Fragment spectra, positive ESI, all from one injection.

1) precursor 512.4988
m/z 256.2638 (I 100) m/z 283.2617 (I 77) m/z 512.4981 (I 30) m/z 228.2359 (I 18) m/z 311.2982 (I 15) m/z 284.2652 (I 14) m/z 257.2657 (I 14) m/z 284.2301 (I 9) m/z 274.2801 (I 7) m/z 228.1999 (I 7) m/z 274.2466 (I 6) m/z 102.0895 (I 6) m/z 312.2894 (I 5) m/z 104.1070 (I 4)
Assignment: Ion formula C32H66NO3+; adduct and structure open. A better scan would help confirm this. Estimated probability 0.96. It comes off at 456 s.

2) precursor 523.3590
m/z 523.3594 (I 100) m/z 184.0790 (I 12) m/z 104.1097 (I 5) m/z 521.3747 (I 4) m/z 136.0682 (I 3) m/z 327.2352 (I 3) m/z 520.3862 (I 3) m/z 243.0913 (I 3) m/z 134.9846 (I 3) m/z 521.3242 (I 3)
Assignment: Ion formula C28H52NaO7+; adduct and structure open. A better scan would help confirm this. It comes off at 462 s.

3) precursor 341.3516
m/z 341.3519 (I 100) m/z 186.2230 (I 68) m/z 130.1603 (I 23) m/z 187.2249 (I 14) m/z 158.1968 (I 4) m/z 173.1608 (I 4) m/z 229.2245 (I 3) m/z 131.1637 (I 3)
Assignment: Ion formula probably C21H45N2O+. Class: Organic carbonic acids and derivatives. A better scan would help confirm this. Estimated probability 0.72. It comes off at 468 s.
Structure candidates for C21H44N2O [M+H]+, most likely first: 1-dodecyl-3-octylurea, CCCCCCCCCCCCNC(=O)NCCCCCCCC (0.16) | not listed (0.84)

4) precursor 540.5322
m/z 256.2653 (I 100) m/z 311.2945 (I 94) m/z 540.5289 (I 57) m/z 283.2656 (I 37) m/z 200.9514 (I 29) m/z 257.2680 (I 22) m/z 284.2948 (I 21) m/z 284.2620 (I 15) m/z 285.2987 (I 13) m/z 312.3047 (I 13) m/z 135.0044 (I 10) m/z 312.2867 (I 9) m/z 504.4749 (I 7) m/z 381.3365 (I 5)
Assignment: Ion formula probably C34H70NO3+. A better scan would help confirm this. Estimated probability 0.76. It comes off at 474 s.

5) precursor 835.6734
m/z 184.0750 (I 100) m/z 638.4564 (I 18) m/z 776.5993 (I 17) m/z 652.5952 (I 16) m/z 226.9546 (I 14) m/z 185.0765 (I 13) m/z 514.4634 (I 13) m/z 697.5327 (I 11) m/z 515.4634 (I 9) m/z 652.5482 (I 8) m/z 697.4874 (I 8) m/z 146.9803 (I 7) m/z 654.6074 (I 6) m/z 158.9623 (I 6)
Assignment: Probably SM 44:5;O2, C49H91N2O6P, as [M+H]+. A better scan would help confirm this. Estimated probability 0.71. It comes off at 476 s.

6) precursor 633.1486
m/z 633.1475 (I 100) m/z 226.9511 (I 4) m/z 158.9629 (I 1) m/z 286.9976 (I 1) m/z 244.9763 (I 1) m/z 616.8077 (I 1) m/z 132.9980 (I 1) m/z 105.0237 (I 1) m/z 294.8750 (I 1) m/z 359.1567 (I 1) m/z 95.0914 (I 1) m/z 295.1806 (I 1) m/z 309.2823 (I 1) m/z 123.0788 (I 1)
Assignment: Reads as siloxane background ion. A better scan would help confirm this. Estimated probability 0.93. It comes off at 488 s.

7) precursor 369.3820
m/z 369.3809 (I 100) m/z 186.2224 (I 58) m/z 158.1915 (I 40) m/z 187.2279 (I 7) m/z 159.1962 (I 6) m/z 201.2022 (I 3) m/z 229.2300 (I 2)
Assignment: [M+H]+ of C23H48N2O; probably 1-decyl-3-dodecylurea, CCCCCCCCCCCCNC(=O)NCCCCCCCCCC or a near isomer. Class: Organic carbonic acids and derivatives. Estimated probability 0.78. It comes off at 493 s.
Structure candidates for C23H48N2O [M+H]+, most likely first: 1-decyl-3-dodecylurea, CCCCCCCCCCCCNC(=O)NCCCCCCCCCC (0.78) | not listed (0.22)

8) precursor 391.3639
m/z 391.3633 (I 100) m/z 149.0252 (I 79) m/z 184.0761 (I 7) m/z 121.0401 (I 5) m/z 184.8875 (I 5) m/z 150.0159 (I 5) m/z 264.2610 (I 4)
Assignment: Ion formula C23H48N2NaO+; adduct and structure open. Another ion of the same compound would help confirm this. It comes off at 495 s.

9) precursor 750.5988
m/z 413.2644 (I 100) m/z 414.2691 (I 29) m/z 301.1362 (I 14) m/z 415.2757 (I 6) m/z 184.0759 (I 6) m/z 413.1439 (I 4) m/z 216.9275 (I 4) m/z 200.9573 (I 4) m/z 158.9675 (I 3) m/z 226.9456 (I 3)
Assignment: Ion formula probably C41H82NO10+. What was isolated is the M+2 isotope of that ion. Estimated probability 0.53. It comes off at 497 s.

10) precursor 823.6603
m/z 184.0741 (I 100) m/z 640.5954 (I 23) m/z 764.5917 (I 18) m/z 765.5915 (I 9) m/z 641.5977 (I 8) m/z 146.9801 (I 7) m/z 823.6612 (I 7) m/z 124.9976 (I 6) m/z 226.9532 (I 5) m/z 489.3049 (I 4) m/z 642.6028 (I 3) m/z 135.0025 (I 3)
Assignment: Ion formula probably C46H93N2NaO6P+. Estimated probability 0.89. It comes off at 500 s.

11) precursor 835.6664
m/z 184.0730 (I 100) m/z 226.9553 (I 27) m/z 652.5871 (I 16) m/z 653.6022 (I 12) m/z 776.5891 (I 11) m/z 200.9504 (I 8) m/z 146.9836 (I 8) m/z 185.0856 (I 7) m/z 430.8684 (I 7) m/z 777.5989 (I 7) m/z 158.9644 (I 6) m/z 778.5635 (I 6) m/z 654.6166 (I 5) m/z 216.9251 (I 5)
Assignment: Probably SM 44:5;O2, C49H91N2O6P, as [M+H]+. Estimated probability 0.76. It comes off at 501 s.

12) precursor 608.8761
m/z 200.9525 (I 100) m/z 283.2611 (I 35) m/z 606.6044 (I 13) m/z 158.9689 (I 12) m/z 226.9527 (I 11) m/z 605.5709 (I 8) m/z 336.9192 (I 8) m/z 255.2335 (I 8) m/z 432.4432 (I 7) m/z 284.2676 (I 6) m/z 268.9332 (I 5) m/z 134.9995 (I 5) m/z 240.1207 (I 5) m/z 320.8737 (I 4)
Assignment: Reads as inorganic or metal-containing ion. A better scan would help confirm this. Estimated probability 0.78. It comes off at 507 s.

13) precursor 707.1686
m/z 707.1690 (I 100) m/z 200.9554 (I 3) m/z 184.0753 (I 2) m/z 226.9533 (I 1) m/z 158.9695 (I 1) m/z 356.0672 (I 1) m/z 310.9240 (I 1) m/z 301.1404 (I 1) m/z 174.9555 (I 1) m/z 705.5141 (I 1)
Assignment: Reads as siloxane background ion. A better scan would help confirm this. Estimated probability 0.93. It comes off at 514 s.

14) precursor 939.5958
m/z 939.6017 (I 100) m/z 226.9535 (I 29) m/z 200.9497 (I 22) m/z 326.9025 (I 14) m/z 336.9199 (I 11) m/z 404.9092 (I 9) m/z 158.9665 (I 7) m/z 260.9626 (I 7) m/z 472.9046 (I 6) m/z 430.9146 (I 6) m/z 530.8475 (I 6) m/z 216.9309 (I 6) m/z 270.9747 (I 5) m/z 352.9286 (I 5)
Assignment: Ion formula probably C51H88O13P+. A better scan would help confirm this. It comes off at 518 s.

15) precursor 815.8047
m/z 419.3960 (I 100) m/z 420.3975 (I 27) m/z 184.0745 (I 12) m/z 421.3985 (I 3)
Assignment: Ion formula probably C50H104N4NaO2+. Another ion of the same compound would help confirm this. Estimated probability 0.78. It comes off at 521 s.

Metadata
Source given for the study: animalia
Mass spectrometer: maXis
Preparation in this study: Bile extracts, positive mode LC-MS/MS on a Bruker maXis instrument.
Method: positive mode LC-MS/MS, maXis
Material: feces
Project: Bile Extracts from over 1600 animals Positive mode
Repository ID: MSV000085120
